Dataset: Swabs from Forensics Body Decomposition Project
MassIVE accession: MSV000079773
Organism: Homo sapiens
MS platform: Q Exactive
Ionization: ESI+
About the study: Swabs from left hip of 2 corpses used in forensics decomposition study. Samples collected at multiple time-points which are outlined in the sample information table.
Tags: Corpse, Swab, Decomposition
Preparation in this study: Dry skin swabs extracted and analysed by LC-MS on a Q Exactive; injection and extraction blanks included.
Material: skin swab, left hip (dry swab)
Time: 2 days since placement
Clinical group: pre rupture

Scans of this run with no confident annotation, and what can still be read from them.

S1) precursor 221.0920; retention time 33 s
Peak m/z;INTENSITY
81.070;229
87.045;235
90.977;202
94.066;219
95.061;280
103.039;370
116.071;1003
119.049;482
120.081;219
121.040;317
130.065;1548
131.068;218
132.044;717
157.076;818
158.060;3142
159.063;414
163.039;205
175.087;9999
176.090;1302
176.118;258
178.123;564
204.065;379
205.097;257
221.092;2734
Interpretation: Tentatively Oxindolylalanine, NC(CC1C(=O)Nc2ccccc21)C(=O)O (C11H12N2O3, [M+H]+).
Fragment ions: 221.092: precursor | 175.087: C10H11N2O+ | 158.060: C10H8NO+ | 157.076: C10H9N2+ | 132.044: C8H6NO+ | 130.065: C9H8N+ | 119.049: C8H7O+ | 116.071: C5H10NO2+
Structure candidates for C11H12N2O3 [M+H]+, most likely first: Oxindolylalanine, NC(CC1C(=O)Nc2ccccc21)C(=O)O (61%) | O=C(O)C1CC2c3ccccc3NOC2N1 (4%) | 2-(3-amino-2-oxo-3,4-dihydro-1H-quinolin-4-yl)acetic acid, NC1C(=O)Nc2ccccc2C1CC(=O)O (4%) | O=C(O)C1CC2(O)c3ccccc3NC2N1 (3%) | none of these (28%)

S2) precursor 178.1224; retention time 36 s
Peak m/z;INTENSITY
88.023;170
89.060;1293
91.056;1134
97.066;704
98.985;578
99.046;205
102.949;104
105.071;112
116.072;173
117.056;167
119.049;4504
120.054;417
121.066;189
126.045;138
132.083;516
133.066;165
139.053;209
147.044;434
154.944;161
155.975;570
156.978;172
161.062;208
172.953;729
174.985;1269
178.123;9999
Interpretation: The ion is C11H16NO+. A better scan would help confirm this.

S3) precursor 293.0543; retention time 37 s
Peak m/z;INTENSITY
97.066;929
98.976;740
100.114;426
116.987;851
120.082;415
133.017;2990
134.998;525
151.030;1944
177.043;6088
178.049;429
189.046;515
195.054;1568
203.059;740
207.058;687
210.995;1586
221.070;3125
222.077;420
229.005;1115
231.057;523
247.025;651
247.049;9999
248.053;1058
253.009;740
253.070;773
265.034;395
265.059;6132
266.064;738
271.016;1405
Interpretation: Probably not a sample metabolite as such: calcium adduct ion, CaC9H17O8+.

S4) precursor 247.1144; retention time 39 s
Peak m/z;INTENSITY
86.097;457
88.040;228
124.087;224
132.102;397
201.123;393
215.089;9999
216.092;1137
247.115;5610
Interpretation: Tentative composition C9H20NaO6+. A better scan would help confirm this.
Fragment ions: 247.115: precursor | 215.089: C8H16NaO5+

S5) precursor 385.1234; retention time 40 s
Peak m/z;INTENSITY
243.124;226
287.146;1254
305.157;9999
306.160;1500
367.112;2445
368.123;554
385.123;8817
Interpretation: [M+Na]+ of C12H27O10P, probably hexaethylene glycol monophosphate, O=P(O)(O)OCCOCCOCCOCCOCCOCCO.
Fragment ions: 385.123: precursor | 367.112: C12H25NaO9P+ | 305.157: C12H26NaO7+ | 287.146: C12H24NaO6+
Structure candidates for C12H27O10P [M+Na]+, most likely first: hexaethylene glycol monophosphate, O=P(O)(O)OCCOCCOCCOCCOCCOCCO (72%) | none of these (28%)

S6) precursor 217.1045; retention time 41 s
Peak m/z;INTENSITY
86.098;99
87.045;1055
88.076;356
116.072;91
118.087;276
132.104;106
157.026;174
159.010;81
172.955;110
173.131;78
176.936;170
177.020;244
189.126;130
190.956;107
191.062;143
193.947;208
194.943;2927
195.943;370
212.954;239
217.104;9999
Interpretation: Reads as inorganic or metal-containing ion.

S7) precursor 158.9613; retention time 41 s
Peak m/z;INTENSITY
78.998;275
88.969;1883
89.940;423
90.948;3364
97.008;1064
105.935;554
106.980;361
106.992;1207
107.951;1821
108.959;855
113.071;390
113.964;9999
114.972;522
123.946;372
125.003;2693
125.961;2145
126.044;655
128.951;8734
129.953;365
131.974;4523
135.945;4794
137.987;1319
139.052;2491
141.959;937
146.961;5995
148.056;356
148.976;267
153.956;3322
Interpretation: Reads as inorganic or metal-containing ion.

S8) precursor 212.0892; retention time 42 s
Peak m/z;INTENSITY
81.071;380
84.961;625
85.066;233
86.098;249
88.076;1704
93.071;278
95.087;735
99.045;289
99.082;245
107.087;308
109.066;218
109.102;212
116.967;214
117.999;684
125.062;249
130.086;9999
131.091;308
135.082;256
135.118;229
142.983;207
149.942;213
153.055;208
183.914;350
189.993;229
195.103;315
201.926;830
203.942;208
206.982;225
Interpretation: C8H15NNaO4+; most likely C8H15NO4 as [M+Na]+. No structure assigned. Class: Carboxylic acids and derivatives. A better scan would help confirm this.
Fragment ions: 130.086: C6H12NO2+ | 88.076: C4H10NO+
Structure candidates for C8H15NO4 [M+Na]+, most likely first: CC(=O)OCCN(CCO)C(C)=O (in silico) (11%) | none of these (89%)

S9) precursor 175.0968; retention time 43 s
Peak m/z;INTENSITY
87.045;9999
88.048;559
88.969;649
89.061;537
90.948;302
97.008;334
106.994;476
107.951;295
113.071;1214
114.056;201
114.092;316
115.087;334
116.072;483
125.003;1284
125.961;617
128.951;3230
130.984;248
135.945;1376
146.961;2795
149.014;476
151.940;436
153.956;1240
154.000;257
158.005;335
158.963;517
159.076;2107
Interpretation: Fragments with one fitting formula: 159.076 C6H11N2O3+, 113.071 C5H9N2O+, 87.045 C4H7O2+. Formula: undetermined. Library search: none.

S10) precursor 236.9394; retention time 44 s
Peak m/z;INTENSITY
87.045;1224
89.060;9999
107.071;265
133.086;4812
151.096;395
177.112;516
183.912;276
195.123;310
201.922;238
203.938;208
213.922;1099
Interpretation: Reads as inorganic or metal-containing ion. A better scan would help confirm this.

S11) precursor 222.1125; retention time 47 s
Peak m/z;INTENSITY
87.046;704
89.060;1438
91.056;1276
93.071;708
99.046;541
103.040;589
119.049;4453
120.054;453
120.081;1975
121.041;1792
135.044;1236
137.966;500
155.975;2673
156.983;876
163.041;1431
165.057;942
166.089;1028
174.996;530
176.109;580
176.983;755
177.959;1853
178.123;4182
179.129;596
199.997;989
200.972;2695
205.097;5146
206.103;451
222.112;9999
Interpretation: The ion is C12H16NO3+.

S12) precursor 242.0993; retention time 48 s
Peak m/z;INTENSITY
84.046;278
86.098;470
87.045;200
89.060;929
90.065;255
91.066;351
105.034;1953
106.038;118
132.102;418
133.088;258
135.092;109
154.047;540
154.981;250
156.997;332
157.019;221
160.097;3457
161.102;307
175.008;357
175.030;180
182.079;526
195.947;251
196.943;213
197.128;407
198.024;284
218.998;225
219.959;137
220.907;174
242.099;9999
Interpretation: Tentative composition C9H17NNaO5+. Another ion of the same compound would help confirm this.
Fragment ions: 242.099: precursor | 182.079: C7H13NNaO3+ | 160.097: C7H14NO3+ | 154.047: C5H9NNaO3+ | 132.102: C6H14NO2+ | 105.034: C7H5O+ | 89.060: C4H9O2+

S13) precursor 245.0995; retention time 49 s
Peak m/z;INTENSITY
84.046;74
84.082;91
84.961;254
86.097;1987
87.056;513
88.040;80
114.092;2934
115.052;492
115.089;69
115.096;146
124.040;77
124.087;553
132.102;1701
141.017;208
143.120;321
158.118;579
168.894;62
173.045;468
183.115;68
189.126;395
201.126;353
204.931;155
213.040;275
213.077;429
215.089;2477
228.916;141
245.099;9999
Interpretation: Losses from the precursor: CH2O to 215.089. Fragments with one fitting formula: 124.087 C6H10N3+, 114.092 C6H12NO+, 87.056 C3H7N2O+, 86.097 C5H12N+. Formula: undetermined. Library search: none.

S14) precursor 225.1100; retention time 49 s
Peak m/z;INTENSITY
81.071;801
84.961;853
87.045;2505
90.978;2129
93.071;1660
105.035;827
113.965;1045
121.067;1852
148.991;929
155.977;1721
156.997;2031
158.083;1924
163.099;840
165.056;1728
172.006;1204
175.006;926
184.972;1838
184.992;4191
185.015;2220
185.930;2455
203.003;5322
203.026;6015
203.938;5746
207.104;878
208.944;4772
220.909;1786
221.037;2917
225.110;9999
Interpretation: Tentative composition C10H18NaO4+. This spectrum alone may not be enough to confirm it. Some main peaks are unassigned, so the spectrum may be mixed.

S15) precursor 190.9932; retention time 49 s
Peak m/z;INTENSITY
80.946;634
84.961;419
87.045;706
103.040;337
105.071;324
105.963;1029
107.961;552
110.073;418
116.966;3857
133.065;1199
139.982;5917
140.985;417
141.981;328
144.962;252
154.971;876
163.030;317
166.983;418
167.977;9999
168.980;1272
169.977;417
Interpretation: Reads as inorganic or metal-containing ion.

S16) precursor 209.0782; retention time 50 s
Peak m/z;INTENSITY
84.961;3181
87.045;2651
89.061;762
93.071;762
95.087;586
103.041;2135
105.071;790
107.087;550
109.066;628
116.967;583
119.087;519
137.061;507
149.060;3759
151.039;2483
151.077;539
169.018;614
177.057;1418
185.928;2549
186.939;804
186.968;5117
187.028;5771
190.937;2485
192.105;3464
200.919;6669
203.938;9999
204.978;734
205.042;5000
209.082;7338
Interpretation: Fragments with one fitting formula: 109.066 C7H9O+, 87.045 C4H7O2+. Formula: undetermined. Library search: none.

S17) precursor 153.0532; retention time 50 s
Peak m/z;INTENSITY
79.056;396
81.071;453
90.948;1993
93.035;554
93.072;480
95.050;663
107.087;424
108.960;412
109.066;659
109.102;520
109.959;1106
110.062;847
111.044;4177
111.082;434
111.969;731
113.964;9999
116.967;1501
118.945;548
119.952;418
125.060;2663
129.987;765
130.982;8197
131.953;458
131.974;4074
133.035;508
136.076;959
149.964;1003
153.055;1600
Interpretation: Fragments with one fitting formula: 125.060 C7H9O2+, 111.044 C6H7O2+. Formula: undetermined. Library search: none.

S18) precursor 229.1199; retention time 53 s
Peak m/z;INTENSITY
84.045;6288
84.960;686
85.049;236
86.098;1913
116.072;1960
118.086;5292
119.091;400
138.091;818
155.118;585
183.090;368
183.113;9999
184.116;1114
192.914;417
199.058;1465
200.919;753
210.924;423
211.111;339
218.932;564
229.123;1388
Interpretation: Fragments with one fitting formula: 118.086 C5H12NO2+, 84.045 C4H6NO+. Formula: undetermined. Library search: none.

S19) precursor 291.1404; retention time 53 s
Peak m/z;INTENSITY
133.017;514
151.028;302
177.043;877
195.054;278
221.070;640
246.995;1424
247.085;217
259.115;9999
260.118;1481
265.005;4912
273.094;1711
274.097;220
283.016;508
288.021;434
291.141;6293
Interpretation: Probably not a sample metabolite as such: calcium adduct ion, CaC11H27N2O2S+.
